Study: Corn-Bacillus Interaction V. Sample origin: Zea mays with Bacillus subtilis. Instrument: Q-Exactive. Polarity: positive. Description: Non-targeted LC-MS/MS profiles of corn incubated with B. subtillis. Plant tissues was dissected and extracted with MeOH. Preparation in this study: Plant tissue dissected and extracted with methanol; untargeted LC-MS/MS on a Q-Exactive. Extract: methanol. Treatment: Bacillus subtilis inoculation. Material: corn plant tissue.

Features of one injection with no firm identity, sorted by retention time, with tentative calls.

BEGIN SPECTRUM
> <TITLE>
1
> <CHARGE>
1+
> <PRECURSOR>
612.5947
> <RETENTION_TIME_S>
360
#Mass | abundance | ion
75.0450 | 0.13 | C3H7O2+
79.0552 | 0.03 | 
81.0708 | 0.15 | C6H9+
82.0658 | 0.10 | C5H8N+
83.0863 | 0.06 | C6H11+
85.1018 | 0.06 | C6H13+
86.0607 | 0.06 | C4H8NO+
89.0598 | 0.18 | 
93.0708 | 0.04 | C7H9+
95.0858 | 0.21 | C7H11+
97.1020 | 0.06 | C7H13+
107.0863 | 0.05 | C8H11+
109.1023 | 0.11 | 
121.1024 | 0.05 | 
123.1179 | 0.05 | 
135.1182 | 0.06 | 
137.0612 | 0.04 | 
252.2717 | 0.06 | 
254.2862 | 0.03 | 
264.2683 | 0.65 | C18H34N+
265.2551 | 0.11 | 
265.2770 | 0.12 | 
270.2805 | 0.04 | C17H36NO+
282.2789 | 0.84 | C18H36NO+
283.2825 | 0.19 | 
300.2892 | 0.54 | C18H38NO2+
301.2982 | 0.14 | 
312.3263 | 0.20 | C20H42NO+
313.3341 | 0.05 | 
318.3057 | 0.18 | 
576.5837 | 0.12 | 
577.5854 | 0.05 | 
594.5828 | 1.00 | C38H76NO3+ (loss of H2O)
595.5864 | 0.54 | 
596.5994 | 0.06 | 
612.6014 | 0.10 | 
END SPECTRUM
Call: Probably Cer 38:0;O3, C38H77NO4, as [M+H]+. (p = 0.80)

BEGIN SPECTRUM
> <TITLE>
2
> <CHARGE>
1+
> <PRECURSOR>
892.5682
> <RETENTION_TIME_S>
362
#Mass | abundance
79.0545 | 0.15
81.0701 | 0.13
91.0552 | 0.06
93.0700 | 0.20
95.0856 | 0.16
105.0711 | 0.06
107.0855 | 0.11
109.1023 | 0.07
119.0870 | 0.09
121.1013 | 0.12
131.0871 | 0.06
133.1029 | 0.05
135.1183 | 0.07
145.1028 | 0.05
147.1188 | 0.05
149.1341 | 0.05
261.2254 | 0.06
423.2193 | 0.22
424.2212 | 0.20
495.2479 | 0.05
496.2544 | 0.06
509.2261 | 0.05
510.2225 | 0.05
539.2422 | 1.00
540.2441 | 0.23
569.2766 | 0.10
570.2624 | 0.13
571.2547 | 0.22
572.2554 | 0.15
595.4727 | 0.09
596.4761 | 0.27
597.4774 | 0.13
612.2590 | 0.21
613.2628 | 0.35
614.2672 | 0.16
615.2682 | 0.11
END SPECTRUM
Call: By mass alone: 121.1013 C9H13+, 107.0855 C8H11+, 95.0856 C7H11+, 93.0700 C7H9+, 91.0552 C7H7+, 81.0701 C6H9+, 79.0545 C6H7+.

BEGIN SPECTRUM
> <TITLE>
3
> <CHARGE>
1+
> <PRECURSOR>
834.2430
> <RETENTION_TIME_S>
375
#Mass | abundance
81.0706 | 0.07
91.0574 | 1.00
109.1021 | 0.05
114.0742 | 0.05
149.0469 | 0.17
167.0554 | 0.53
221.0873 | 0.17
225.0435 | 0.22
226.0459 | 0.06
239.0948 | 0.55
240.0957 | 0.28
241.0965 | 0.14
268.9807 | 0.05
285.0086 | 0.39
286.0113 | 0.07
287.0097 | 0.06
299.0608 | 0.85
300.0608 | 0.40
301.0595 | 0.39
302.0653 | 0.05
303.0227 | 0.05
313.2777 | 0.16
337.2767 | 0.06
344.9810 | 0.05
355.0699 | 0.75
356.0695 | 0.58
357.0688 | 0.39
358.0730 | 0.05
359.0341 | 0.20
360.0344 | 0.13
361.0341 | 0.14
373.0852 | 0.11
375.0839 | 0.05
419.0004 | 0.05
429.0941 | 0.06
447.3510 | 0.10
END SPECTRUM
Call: Likely siloxane background ion. (p = 0.95)

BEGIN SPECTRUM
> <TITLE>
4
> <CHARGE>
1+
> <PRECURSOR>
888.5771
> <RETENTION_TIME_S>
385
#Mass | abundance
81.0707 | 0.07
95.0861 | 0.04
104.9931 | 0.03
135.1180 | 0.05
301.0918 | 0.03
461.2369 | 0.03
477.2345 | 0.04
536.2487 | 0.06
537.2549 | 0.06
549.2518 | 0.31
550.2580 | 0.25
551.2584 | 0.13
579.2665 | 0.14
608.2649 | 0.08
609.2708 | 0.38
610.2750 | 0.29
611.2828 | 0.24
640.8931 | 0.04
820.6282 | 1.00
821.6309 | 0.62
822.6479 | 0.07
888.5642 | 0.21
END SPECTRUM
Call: Best ion formula, uncertain: C55H75N4O6+. What was isolated is the M+1 isotope of that ion.

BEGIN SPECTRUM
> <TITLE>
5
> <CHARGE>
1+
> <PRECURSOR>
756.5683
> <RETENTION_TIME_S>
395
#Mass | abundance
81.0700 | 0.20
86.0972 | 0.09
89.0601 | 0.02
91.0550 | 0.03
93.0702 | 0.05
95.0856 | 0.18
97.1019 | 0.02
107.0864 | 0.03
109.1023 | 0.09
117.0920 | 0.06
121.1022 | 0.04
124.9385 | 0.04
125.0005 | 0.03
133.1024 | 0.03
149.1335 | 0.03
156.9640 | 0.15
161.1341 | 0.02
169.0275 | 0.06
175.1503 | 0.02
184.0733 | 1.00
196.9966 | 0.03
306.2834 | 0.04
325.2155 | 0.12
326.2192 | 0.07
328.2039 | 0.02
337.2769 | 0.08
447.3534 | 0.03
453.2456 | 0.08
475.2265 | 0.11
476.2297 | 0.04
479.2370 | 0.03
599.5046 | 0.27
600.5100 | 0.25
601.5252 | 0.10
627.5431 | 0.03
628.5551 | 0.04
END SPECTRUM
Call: By mass alone: 117.0920 C6H13O2+, 95.0856 C7H11+, 86.0972 C5H12N+, 81.0700 C6H9+.

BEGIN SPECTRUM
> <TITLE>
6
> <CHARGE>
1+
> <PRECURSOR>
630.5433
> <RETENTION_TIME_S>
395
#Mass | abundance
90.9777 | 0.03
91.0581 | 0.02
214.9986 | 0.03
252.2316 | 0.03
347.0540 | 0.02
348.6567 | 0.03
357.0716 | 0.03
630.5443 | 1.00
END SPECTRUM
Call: Composition C38H73NNaO4+; not identified further. Another ion of the same compound would help confirm this.

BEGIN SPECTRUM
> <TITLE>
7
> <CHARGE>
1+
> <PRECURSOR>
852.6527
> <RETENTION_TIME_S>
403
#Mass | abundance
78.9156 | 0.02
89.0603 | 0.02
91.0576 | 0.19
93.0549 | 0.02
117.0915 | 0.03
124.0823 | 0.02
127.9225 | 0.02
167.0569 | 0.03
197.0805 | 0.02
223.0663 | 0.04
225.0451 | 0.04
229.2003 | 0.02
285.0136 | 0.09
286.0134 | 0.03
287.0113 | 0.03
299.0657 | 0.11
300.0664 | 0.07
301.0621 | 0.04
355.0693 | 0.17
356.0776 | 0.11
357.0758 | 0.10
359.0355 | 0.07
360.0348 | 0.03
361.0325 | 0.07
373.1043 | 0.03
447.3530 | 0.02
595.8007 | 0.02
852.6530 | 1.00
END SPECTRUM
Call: Likely siloxane background ion. (p = 0.95)

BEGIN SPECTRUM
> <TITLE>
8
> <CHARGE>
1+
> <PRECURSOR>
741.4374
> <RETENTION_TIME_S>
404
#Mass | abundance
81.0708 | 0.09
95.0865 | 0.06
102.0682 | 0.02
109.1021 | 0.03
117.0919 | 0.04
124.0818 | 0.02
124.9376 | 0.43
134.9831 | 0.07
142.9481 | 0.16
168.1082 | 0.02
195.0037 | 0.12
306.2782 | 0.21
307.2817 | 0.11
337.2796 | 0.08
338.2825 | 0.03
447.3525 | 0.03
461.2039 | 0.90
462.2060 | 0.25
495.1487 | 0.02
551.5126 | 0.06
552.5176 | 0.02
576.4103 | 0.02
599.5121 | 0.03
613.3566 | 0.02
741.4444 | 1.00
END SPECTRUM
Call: By mass alone: 95.0865 C7H11+, 81.0708 C6H9+.

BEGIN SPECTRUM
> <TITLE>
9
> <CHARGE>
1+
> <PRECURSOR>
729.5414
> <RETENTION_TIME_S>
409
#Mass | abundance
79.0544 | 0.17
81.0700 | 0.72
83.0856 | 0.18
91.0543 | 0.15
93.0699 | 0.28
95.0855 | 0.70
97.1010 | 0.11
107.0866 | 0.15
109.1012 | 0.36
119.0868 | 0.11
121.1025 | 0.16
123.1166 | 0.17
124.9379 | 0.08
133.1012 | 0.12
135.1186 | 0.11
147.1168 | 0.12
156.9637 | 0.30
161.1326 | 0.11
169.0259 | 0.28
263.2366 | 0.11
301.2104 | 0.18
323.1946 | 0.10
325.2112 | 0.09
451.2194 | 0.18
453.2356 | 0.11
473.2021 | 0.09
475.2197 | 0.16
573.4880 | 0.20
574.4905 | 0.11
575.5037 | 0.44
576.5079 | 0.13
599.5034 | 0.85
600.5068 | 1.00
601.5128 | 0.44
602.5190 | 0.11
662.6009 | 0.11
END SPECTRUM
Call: By mass alone: 161.1326 C12H17+, 147.1168 C11H15+, 133.1012 C10H13+, 123.1166 C9H15+, 109.1012 C8H13+, 97.1010 C7H13+, 95.0855 C7H11+, 93.0699 C7H9+, 91.0543 C7H7+, 83.0856 C6H11+, 81.0700 C6H9+, 79.0544 C6H7+.

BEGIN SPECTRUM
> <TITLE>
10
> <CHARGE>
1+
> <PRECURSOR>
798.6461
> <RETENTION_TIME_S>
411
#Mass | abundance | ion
79.0552 | 0.04 | C6H7+
80.0552 | 0.02 | 
81.0708 | 0.06 | C6H9+
93.0705 | 0.04 | 
94.0661 | 0.06 | C6H8N+
95.0865 | 0.06 | C7H11+
102.0686 | 0.02 | 
107.0866 | 0.04 | 
117.0923 | 0.04 | 
119.0862 | 0.03 | 
121.1025 | 0.06 | 
124.0824 | 0.04 | 
146.0947 | 0.03 | 
156.9639 | 0.07 | 
168.1090 | 0.04 | 
245.2304 | 0.04 | 
250.2575 | 0.06 | 
262.2273 | 0.05 | 
262.2527 | 1.00 | C18H32N+
263.2561 | 0.21 | 
280.2627 | 0.07 | C18H34NO+
301.2159 | 0.04 | 
356.3577 | 0.02 | 
475.2193 | 0.08 | 
600.5746 | 0.14 | C40H74NO2+
601.5735 | 0.07 | 
602.5914 | 0.04 | 
618.5943 | 0.06 | 
730.4561 | 0.04 | 
731.4594 | 0.31 | 
732.4633 | 0.10 | 
END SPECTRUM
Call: A weak lead: HexCer 40:2;O3, C46H87NO9, [M+H]+. A better scan would help confirm this. (p = 0.51)

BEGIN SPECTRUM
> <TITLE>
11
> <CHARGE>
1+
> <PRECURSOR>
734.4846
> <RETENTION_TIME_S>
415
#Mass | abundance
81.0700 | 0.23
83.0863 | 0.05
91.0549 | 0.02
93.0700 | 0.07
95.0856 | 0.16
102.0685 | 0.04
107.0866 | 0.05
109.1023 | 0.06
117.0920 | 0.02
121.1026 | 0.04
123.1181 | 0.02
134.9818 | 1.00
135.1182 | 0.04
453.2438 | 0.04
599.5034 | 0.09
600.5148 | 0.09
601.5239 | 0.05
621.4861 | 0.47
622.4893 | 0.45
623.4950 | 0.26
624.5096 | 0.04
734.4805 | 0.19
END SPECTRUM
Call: Best ion formula, uncertain: C40H71NaO8P+. What was isolated is the M+1 isotope of that ion. (p = 0.51)
